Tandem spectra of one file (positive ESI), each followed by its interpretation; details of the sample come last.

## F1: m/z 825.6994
493.422 | 37 [C31H57O4+];
495.441 | 31 [C31H59O4+];
519.440 | 33 [C33H59O4+];
521.456 | 38 [C33H61O4+];
547.472 | 47 [C35H63O4+];
549.487 | 19 [C35H65O4+];
575.504 | 47 [C37H67O4+];
603.536 | 12 [C39H71O4+];
810.653 | 100;
825.690 | 36 [C53H93O6+ (precursor)]
Best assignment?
Best ion formula, uncertain: C53H93O6+. (p = 0.60). tR 587 s.

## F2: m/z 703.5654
335.219 | 5;
339.289 | 6 [C21H39O3+];
367.322 | 6 [C23H43O3+];
369.349 | 6;
391.287 | 3 [C24H39O4+];
631.565 | 43;
663.458 | 6;
663.572 | 4;
666.601 | 14;
703.565 | 100 [C45H76NaO4+ (precursor)]
Best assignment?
Probably CE 18:2;O2, C45H76O4, as [M+Na]+. This ion alone may not settle the call. (p = 0.86). tR 510 s.

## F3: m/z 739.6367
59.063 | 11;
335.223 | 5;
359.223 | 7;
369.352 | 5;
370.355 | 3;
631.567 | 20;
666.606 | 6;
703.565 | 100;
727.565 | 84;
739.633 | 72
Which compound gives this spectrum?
Ion formula C47H83N2O4+; adduct and structure open. This ion alone may not settle the call. Much of the strong signal is not assigned to this ion. tR 510 s.

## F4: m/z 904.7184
184.072 | 18 [C5H15NO4P+];
668.633 | 3 [C45H82NO2+];
792.622 | 8 [C47H87NO6P+];
834.680 | 23 [C51H95O6P+•];
851.693 | 32 [C51H96O7P+ (loss of C3H3N)];
854.703 | 63 [C50H97NO7P+ (loss of C4H2)];
904.717 | 100 [C54H99NO7P+ (precursor)]
What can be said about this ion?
Tentatively the lipid PC O-46:6 (C54H98NO7P, [M+H]+). (p = 0.64). tR 498 s.

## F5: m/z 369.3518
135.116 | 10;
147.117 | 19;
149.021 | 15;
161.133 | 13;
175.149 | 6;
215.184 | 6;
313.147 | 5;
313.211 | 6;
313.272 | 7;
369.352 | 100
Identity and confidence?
Ion formula C27H45+; adduct and structure open. tR 771 s.

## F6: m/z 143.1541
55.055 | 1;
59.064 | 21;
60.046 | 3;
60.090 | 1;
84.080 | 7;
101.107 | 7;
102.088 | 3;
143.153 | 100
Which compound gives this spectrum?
Likely formula C8H18N2 ([M+H]+, ion C8H19N2+). tR 504 s.

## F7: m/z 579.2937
279.093 | 3;
301.140 | 100 [C16H22NaO4+];
337.209 | 2;
366.263 | 19;
579.297 | 11 [C32H44NaO8+ (precursor)]
What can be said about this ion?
Ion formula C32H44NaO8+; adduct and structure open. This scan alone may not settle the call. (p = 0.94). tR 499 s.

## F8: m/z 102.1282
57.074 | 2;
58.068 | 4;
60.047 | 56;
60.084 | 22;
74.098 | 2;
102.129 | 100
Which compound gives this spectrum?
Best ion formula, uncertain: C6H16N+. tR 501 s.

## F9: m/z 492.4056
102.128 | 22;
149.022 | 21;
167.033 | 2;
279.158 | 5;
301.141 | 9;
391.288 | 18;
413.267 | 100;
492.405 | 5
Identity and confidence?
Best ion formula, uncertain: C30H54NO4+. This scan alone may not settle the call. Much of the strong signal is not assigned to this ion. tR 497 s.

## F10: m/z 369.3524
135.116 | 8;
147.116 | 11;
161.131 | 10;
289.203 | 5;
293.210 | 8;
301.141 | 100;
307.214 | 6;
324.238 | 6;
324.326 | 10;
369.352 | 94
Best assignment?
Ion formula C27H45+; adduct and structure open. This scan alone may not settle the call. tR 525 s.

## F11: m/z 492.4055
102.129 | 100 [C6H16N+];
149.024 | 6 [C8H5O3+];
235.169 | 22 [C15H23O2+];
273.166 | 52;
409.283 | 22;
426.259 | 10;
426.298 | 14;
426.315 | 17;
475.286 | 11;
492.404 | 13 [C30H54NO4+ (precursor)]
What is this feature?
Best ion formula, uncertain: C30H54NO4+. (p = 0.53). tR 507 s.

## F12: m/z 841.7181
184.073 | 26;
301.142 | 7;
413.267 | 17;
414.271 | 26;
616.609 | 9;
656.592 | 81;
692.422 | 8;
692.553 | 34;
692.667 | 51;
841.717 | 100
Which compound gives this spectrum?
Best ion formula, uncertain: C49H98N2O6P+. tR 501 s.

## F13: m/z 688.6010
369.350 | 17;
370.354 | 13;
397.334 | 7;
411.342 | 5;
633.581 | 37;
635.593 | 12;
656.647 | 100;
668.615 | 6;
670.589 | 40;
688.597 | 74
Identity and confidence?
Ion formula C42H83KNO3+; adduct and structure open. This ion alone may not settle the call. tR 533 s.

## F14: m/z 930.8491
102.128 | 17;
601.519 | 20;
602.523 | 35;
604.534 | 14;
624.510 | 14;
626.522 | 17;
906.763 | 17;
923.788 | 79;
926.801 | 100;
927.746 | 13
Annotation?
Best ion formula, uncertain: C59H112NO6+. tR 611 s.

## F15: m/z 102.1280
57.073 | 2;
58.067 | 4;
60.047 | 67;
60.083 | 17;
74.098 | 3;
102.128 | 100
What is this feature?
Best ion formula, uncertain: C6H16N+. tR 517 s.

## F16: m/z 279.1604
121.029 | 10 [C7H5O2+];
149.023 | 100 [C8H5O3+];
205.086 | 17 [C12H13O3+ (loss of C4H10O)];
279.160 | 12 [C16H23O4+ (precursor)]
What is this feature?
Tentatively Dibutyl phthalate, CCCCOC(=O)c1ccccc1C(=O)OCCCC or a related isomer (C16H22O4, [M+H]+). Likely class: Benzene and substituted derivatives. (p = 0.52). tR 484 s.
Structure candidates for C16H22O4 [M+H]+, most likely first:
- 30% Octyl hydrogen phthalate, CCCCCCCCOC(=O)c1ccccc1C(=O)O
- 12% Dibutyl phthalate, CCCCOC(=O)c1ccccc1C(=O)OCCCC
- 6% Diisobutyl phthalate, CC(C)COC(=O)c1ccccc1C(=O)OCC(C)C
- 4% Butyl isobutyl phthalate, CCCCOC(=O)c1ccccc1C(=O)OCC(C)C
- 48% other

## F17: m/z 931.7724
577.519 | 22;
603.535 | 16;
605.549 | 8;
625.517 | 8;
627.535 | 25;
629.549 | 6;
653.552 | 19 [C43H73O4+];
909.791 | 14;
926.819 | 38;
931.771 | 100 [C59H104NaO6+ (precursor)]
Identity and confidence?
Ion formula C59H104NaO6+; adduct and structure open. Likely class: Glycerolipids. This ion alone may not settle the call. (p = 0.97). tR 631 s.

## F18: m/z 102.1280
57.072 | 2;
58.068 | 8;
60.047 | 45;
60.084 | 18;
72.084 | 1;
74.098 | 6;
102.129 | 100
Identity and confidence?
Best ion formula, uncertain: C6H16N+. May be an in-source fragment. tR 683 s.

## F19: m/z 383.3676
133.100 | 4 [C10H13+];
135.117 | 8 [C10H15+];
147.116 | 16 [C11H15+];
149.131 | 5 [C11H17+];
161.132 | 13 [C12H17+];
175.148 | 7 [C13H19+];
215.179 | 4 [C16H23+];
301.143 | 7;
381.350 | 15;
383.366 | 100 [C28H47+ (precursor)]
Which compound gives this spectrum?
Best ion formula, uncertain: C28H47+. Likely class: Steroids and steroid derivatives. May be an in-source fragment. (p = 0.88). tR 650 s.

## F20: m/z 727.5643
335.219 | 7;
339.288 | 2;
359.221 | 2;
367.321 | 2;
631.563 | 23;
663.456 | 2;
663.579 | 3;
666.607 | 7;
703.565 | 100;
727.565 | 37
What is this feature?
Tentative formulas, best first: C42H80O7P+, score 0.59; C44H75N2O6+, score 0.09. The first would be C42H79O7P as [M+H]+. Under C42H80O7P+: assigned ions: 631.563 C41H75O4+, 335.219 C20H31O4+. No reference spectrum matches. tR 510 s.

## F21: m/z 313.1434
91.054 | 23 [C7H7+];
121.029 | 2;
149.023 | 100 [C8H5O3+];
205.085 | 13 [C12H13O3+];
313.143 | 6 [C19H21O4+ (precursor)]
Best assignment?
Likely Benzyl butyl phthalate, CCCCOC(=O)c1ccccc1C(=O)OCc1ccccc1 or a close isomer (C19H20O4, [M+H]+). Likely class: Benzene and substituted derivatives. (p = 0.81). tR 771 s.
Structure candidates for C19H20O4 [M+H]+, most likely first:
- 45% Benzyl butyl phthalate, CCCCOC(=O)c1ccccc1C(=O)OCc1ccccc1
- 55% other

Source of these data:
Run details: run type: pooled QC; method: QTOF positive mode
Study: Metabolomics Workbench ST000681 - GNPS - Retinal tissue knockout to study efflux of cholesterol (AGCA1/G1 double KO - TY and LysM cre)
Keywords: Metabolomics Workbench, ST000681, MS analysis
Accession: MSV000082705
